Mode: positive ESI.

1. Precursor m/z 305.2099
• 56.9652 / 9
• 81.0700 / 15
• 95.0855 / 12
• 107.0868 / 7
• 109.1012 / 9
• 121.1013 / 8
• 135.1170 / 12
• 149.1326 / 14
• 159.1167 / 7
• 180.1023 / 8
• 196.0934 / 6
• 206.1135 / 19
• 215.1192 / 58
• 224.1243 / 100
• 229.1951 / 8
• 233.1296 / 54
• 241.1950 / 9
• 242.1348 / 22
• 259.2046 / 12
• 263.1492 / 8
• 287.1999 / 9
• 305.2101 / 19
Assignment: Composition C19H29O3+; not identified further. A better scan would help confirm this. Much of the strong signal is not assigned to this ion. RT 246 s.

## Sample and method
Organism: Mus musculus
MS platform: Q-Exactive
Preparation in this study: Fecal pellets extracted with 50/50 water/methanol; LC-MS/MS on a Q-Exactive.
Sample metadata: extract: 50/50 water/methanol; cage: 2; time: collection 13; medium: high-fat diet; dose: 8 weeks; genotype: LDLR knockout; latitude and longitude as deposited: 32.84 N, 117.26 W; setting: In chamber; treatment: intermittent hypoxia (IHH); material: feces
Study: Mouse Fecal Metabolites
